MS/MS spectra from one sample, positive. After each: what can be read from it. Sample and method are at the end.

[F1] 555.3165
high (over 25%):
81.071 [C6H9+] / 85.029 [C4H5O2+] / 85.065 [C5H9O+] / 109.102 [C8H13+] / 289.252
mid (5 to 25%):
59.050 [C3H7O+] / 67.055 [C5H7+] / 69.034 [C4H5O+] / 69.071 [C5H9+] / 71.050 [C4H7O+] / 79.055 [C6H7+] / 81.034 [C5H5O+] / 87.008 [C3H3O3+] / 91.055 [C7H7+] / 93.070 [C7H9+] / 95.086 [C7H11+] / 97.029 [C5H5O2+] / 97.065 [C6H9O+] / 105.071 [C8H9+] / 107.086 [C8H11+] / 109.029 [C6H5O2+] / 119.086 [C9H11+] / 121.101 [C9H13+] / 123.117 [C9H15+] / 127.039 [C6H7O3+] / 133.101 [C10H13+] / 135.117 [C10H15+] / 145.050 [C6H9O4+] / 147.118 [C11H15+] / 149.132 [C11H17+] / 159.117 [C12H15+] / 161.133 [C12H17+] / 229.195 [C17H25+] / 271.242 [C20H31+] / 307.264 [C20H35O2+] / 555.315 [C29H47O10+ (precursor)]
Result: Likely formula C29H46O10 ([M+H]+, ion C29H47O10+). Estimated probability 0.79. Energy setting: 27.5.

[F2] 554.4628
high (over 25%):
57.071 [C4H9+] / 71.086 [C5H11+] / 89.060 / 133.086
mid (5 to 25%):
69.071 [C5H9+] / 73.066 [C4H9O+] / 83.086 [C6H11+] / 85.102 [C6H13+] / 97.102 [C7H13+] / 117.091 [C6H13O2+] / 177.112 / 327.201 / 537.437 [C29H61O8+ (loss of NH3)]
low (up to 5%):
55.055 / 81.071 / 87.045 [C4H7O2+] / 91.055 / 93.070 / 99.117 / 111.117 / 127.148 / 130.086 / 221.137 / 283.176 / 299.294 [C19H39O2+] / 343.321
Result: Tentatively CCCCCCCCCCCCCCCOCCOCCOCCOCCOCCOCCOCCO or a related isomer (C29H60O8, [M+NH4]+). Likely class: Organooxygen compounds. Estimated probability 0.64. Energy setting: 27.5.
Structure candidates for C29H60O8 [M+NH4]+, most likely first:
- 64% CCCCCCCCCCCCCCCOCCOCCOCCOCCOCCOCCOCCO
- 36% something else

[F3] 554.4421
high (over 25%):
67.055 [C5H7+] / 79.055 [C6H7+] / 81.071 [C6H9+] / 93.071 [C7H9+] / 95.086 [C7H11+] / 105.070 [C8H9+] / 109.102 [C8H13+] / 121.102 [C9H13+] / 123.117 [C9H15+] / 135.117 [C10H15+] / 221.190 [C15H25O+] / 249.185 [C16H25O2+] / 267.196 [C16H27O3+]
mid (5 to 25%):
55.055 [C4H7+] / 69.071 [C5H9+] / 83.086 [C6H11+] / 89.060 / 91.055 [C7H7+] / 97.102 [C7H13+] / 99.081 [C6H11O+] / 107.086 [C8H11+] / 119.086 [C9H11+] / 133.101 [C10H13+] / 147.117 [C11H15+] / 203.180 [C15H23+] / 231.175 [C16H23O+] / 235.206 [C16H27O+] / 285.206
low (up to 5%):
57.071 [C4H9+] / 103.055 / 125.096 / 131.086 [C10H11+] / 145.101 / 149.133 / 161.133 [C12H17+] / 213.164 [C16H21+]
Result: Tentative composition C32H60NO6+. Estimated probability 0.85. Energy setting: 27.5.

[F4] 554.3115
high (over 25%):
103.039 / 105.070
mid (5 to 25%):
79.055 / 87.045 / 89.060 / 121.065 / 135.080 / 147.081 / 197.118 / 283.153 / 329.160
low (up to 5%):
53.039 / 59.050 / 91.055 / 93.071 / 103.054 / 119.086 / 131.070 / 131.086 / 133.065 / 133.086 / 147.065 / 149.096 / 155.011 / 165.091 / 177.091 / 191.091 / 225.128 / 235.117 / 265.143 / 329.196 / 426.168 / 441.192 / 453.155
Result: Candidate ion formulas, none certain: C32H44NO7+ (score 0.81, explains 84%). Under C32H44NO7+: peaks explained: 329.160 C16H25O7+, 265.143 C15H21O4+, 197.118 C11H17O3+, 147.081 C10H11O+, 135.080 C9H11O+, 121.065 C8H9O+, 105.070 C8H9+, 103.054 C8H7+, 103.039 C4H7O3+, 93.071 C7H9+, 87.045 C4H7O2+, 79.055 C6H7+. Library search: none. Energy setting: 27.5.

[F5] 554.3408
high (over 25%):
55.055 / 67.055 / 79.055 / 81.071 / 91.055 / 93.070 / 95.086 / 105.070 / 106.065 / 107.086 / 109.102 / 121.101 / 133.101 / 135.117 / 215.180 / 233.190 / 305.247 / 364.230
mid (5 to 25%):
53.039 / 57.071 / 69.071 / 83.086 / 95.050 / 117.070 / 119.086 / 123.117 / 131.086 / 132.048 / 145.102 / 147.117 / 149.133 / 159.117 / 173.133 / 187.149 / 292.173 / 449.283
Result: Fragments with one fitting formula: 173.133 C13H17+, 159.117 C12H15+, 149.133 C11H17+, 147.117 C11H15+, 145.102 C11H13+, 135.117 C10H15+, 133.101 C10H13+, 131.086 C10H11+, 123.117 C9H15+, 121.101 C9H13+, 119.086 C9H11+, 117.070 C9H9+, 109.102 C8H13+, 107.086 C8H11+, 106.065 C7H8N+, 105.070 C8H9+, 95.086 C7H11+, 95.050 C6H7O+, 93.070 C7H9+, 91.055 C7H7+, 83.086 C6H11+, 81.071 C6H9+. No confident formula. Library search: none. Energy setting: 27.5.

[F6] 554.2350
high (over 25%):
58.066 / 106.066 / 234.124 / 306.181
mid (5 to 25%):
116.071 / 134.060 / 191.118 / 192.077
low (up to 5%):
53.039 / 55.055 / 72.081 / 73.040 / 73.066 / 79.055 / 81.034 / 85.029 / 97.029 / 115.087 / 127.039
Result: Fragments with one fitting formula: 116.071 C5H10NO2+, 106.066 C7H8N+. No confident formula. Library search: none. Energy setting: 27.5.

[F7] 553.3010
high (over 25%):
85.065 [C5H9O+] / 106.066 / 287.237 [C20H31O+]
mid (5 to 25%):
53.039 [C4H5+] / 67.055 [C5H7+] / 69.034 [C4H5O+] / 69.071 [C5H9+] / 71.050 [C4H7O+] / 79.055 [C6H7+] / 81.034 [C5H5O+] / 81.071 [C6H9+] / 85.029 [C4H5O2+] / 87.008 [C3H3O3+] / 91.055 [C7H7+] / 93.071 [C7H9+] / 95.086 [C7H11+] / 97.029 [C5H5O2+] / 105.070 [C8H9+] / 107.086 [C8H11+] / 109.029 [C6H5O2+] / 109.102 [C8H13+] / 119.086 [C9H11+] / 121.101 [C9H13+] / 127.039 [C6H7O3+] / 133.102 [C10H13+] / 135.117 [C10H15+] / 145.101 [C11H13+] / 147.117 [C11H15+] / 159.117 [C12H15+] / 161.132 [C12H17+] / 163.148 [C12H19+] / 173.133 [C13H17+] / 187.148 [C14H19+] / 229.195 [C17H25+] / 269.227 [C20H29+] / 305.247 [C20H33O2+]
Result: Likely formula C29H44O10 ([M+H]+, ion C29H45O10+). Estimated probability 0.87. Energy setting: 27.5.

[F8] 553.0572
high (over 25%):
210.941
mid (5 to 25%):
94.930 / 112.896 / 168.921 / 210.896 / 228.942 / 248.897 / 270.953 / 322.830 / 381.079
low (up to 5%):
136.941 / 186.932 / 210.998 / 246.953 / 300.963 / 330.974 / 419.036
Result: Reads as inorganic or metal-containing ion. Estimated probability 0.80. Energy setting: 27.5.

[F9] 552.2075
high (over 25%):
100.113 [C6H14N+] / 182.154 [C11H20NO+] / 210.149 [C12H20NO2+] / 286.144 [C17H20NO3+]
mid (5 to 25%):
55.055 [C4H7+] / 83.086 [C6H11+] / 100.076 [C5H10NO+] / 111.045 [C6H7O2+] / 128.071 [C6H10NO2+] / 209.165 / 214.087 [C13H12NO2+] / 268.133 [C17H18NO2+] / 304.155 [C17H22NO4+] / 326.281 / 343.307
low (up to 5%):
69.071 / 70.066 / 82.066 [C5H8N+] / 83.050 / 84.082 / 97.065 / 98.097 / 110.061 / 112.076 / 117.070 / 126.092 / 139.087 / 140.071 [C7H10NO2+] / 226.191 / 227.175 / 453.344 / 534.440
Result: Tentative composition C26H34NO12+. Estimated probability 0.57. Energy setting: 27.5.

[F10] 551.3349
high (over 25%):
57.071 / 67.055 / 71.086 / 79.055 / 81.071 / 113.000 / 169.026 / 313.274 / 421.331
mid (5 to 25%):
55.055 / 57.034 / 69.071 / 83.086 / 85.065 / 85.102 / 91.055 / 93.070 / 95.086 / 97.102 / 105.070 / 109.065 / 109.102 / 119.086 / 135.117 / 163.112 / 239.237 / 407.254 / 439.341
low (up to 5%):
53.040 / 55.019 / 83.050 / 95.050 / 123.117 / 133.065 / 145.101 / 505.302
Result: Fragments with one fitting formula: 119.086 C9H11+, 109.102 C8H13+, 109.065 C7H9O+, 105.070 C8H9+, 97.102 C7H13+, 95.086 C7H11+, 93.070 C7H9+, 91.055 C7H7+, 85.102 C6H13+, 85.065 C5H9O+, 83.086 C6H11+, 69.071 C5H9+. No confident formula. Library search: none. Energy setting: 27.5.

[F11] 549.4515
high (over 25%):
67.055 [C5H7+] / 79.055 [C6H7+] / 81.071 [C6H9+] / 93.071 [C7H9+] / 95.086 [C7H11+] / 107.086 [C8H11+] / 109.102 [C8H13+] / 121.102 [C9H13+] / 135.117 [C10H15+] / 215.180 [C16H23+] / 251.201 [C16H27O2+]
mid (5 to 25%):
55.055 [C4H7+] / 69.071 [C5H9+] / 83.086 [C6H11+] / 91.055 [C7H7+] / 97.065 [C6H9O+] / 97.102 [C7H13+] / 105.070 [C8H9+] / 111.081 [C7H11O+] / 119.086 [C9H11+] / 123.117 [C9H15+] / 131.086 [C10H11+] / 133.101 [C10H13+] / 145.101 [C11H13+] / 147.117 [C11H15+] / 149.133 [C11H17+] / 151.112 [C10H15O+] / 163.148 [C12H19+] / 233.190 [C16H25O+] / 263.237 [C18H31O+] / 269.211 [C16H29O3+]
low (up to 5%):
85.065 [C5H9O+] / 137.132 [C10H17+] / 159.117 [C12H15+] / 173.133 [C13H17+] / 245.226 [C18H29+]
Result: Likely formula C34H60O5 ([M+H]+, ion C34H61O5+). Estimated probability 0.85. Energy setting: 27.5.

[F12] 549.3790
high (over 25%):
55.055 [C4H7+] / 67.055 [C5H7+] / 69.071 [C5H9+] / 79.055 [C6H7+] / 81.034 [C5H5O+] / 81.071 [C6H9+] / 91.055 [C7H7+] / 93.070 [C7H9+] / 95.086 [C7H11+] / 105.070 [C8H9+] / 107.086 [C8H11+] / 109.102 [C8H13+] / 119.086 [C9H11+] / 121.101 [C9H13+] / 131.086 [C10H11+] / 133.101 [C10H13+] / 499.342 [C31H47O5+ (loss of CH6O2)] / 517.353 [C31H49O6+ (loss of CH4O)]
mid (5 to 25%):
71.050 [C4H7O+] / 95.050 [C6H7O+] / 97.065 [C6H9O+] / 117.070 [C9H9+] / 129.070 [C10H9+] / 135.117 [C10H15+] / 137.096 [C9H13O+] / 143.086 [C11H11+] / 145.101 [C11H13+] / 147.117 [C11H15+] / 157.102 [C12H13+] / 159.117 [C12H15+] / 173.133 [C13H17+] / 239.128 [C13H19O4+] / 335.257 / 407.294 / 425.307 / 549.380 [C32H53O7+ (precursor)]
Result: Tentative composition C32H53O7+. Energy setting: 27.5.

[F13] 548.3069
high (over 25%):
85.065 [C5H9O+] / 265.216 [C17H29O2+]
mid (5 to 25%):
67.055 [C5H7+] / 81.071 [C6H9+] / 85.029 [C4H5O2+] / 93.070 [C7H9+] / 95.086 [C7H11+] / 105.070 [C8H9+] / 107.086 [C8H11+] / 109.101 [C8H13+] / 119.086 [C9H11+] / 121.101 [C9H13+] / 123.117 [C9H15+] / 135.117 [C10H15+] / 147.117 [C11H15+] / 159.118 [C12H15+] / 173.133 [C13H17+] / 229.195 [C17H25+] / 247.206 [C17H27O+] / 283.227 [C17H31O3+]
low (up to 5%):
55.055 / 69.034 / 69.071 [C5H9+] / 70.947 / 71.050 / 99.081 [C6H11O+] / 125.097 [C8H13O+] / 131.086 / 133.101 / 137.096 [C9H13O+] / 139.112 / 145.102 / 149.133 / 161.132 / 163.148 / 203.180
Result: Tentative composition C26H46NO11+. Estimated probability 0.86. Energy setting: 27.5.

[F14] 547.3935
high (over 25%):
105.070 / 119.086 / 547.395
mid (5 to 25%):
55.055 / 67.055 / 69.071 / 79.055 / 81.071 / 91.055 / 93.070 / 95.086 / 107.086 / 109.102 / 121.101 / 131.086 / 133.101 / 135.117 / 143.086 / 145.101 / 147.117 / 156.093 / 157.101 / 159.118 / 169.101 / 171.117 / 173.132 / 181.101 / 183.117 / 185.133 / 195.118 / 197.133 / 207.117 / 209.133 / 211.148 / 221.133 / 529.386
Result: Candidate ion formulas, none certain: C40H51O+ (score 0.83, explains 91%). Under C40H51O+: assigned ions: 529.386 C40H49+, 221.133 C17H17+, 211.148 C16H19+, 209.133 C16H17+, 207.117 C16H15+, 197.133 C15H17+, 195.118 C15H15+, 185.133 C14H17+, 183.117 C14H15+, 181.101 C14H13+, 173.132 C13H17+, 171.117 C13H15+, 169.101 C13H13+, 159.118 C12H15+, 157.101 C12H13+, 147.117 C11H15+, 145.101 C11H13+, 143.086 C11H11+, 135.117 C10H15+, 133.101 C10H13+, 131.086 C10H11+, 121.101 C9H13+, 119.086 C9H11+, 109.102 C8H13+, 107.086 C8H11+, 105.070 C8H9+, 95.086 C7H11+, 93.070 C7H9+, 91.055 C7H7+, 81.071 C6H9+, 79.055 C6H7+, 69.071 C5H9+, 67.055 C5H7+, 55.055 C4H7+. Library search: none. Energy setting: 27.5.

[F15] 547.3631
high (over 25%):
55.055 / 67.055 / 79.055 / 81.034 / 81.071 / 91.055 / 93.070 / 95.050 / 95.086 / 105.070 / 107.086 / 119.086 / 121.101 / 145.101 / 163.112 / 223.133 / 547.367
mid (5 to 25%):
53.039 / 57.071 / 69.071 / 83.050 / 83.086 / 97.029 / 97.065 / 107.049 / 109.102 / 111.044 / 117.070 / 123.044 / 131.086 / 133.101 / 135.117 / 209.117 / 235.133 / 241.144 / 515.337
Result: Fragments with one fitting formula: 163.112 C11H15O+, 145.101 C11H13+, 135.117 C10H15+, 133.101 C10H13+, 131.086 C10H11+, 123.044 C7H7O2+, 121.101 C9H13+, 119.086 C9H11+, 117.070 C9H9+, 111.044 C6H7O2+, 109.102 C8H13+, 107.086 C8H11+, 107.049 C7H7O+, 105.070 C8H9+, 97.065 C6H9O+, 97.029 C5H5O2+, 95.086 C7H11+, 95.050 C6H7O+, 93.070 C7H9+, 91.055 C7H7+, 83.086 C6H11+, 83.050 C5H7O+, 81.071 C6H9+, 81.034 C5H5O+. No confident formula. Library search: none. Energy setting: 27.5.

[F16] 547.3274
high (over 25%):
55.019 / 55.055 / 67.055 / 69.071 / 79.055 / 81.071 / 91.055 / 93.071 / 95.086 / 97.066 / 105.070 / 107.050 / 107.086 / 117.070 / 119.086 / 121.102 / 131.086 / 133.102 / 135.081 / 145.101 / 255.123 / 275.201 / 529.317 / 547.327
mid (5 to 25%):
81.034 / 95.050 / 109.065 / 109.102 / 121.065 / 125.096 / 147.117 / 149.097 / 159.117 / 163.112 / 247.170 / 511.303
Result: Losses from the precursor: H2O to 529.317. Fragments with one fitting formula: 163.112 C11H15O+, 159.117 C12H15+, 149.097 C10H13O+, 147.117 C11H15+, 145.101 C11H13+, 135.081 C9H11O+, 133.102 C10H13+, 131.086 C10H11+, 125.096 C8H13O+, 121.102 C9H13+, 121.065 C8H9O+, 119.086 C9H11+, 117.070 C9H9+, 109.102 C8H13+, 109.065 C7H9O+, 107.086 C8H11+, 107.050 C7H7O+, 105.070 C8H9+, 97.066 C6H9O+, 95.086 C7H11+, 95.050 C6H7O+, 93.071 C7H9+, 91.055 C7H7+, 81.034 C5H5O+. No confident formula. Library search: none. Energy setting: 27.5.

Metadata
Species named by the depositors: Adiantum capillus-veneris
MS platform: Q Exactive
Data set: Reference metabolome of Adiantum capillus-veneris, several tissues, redundant spectra removed
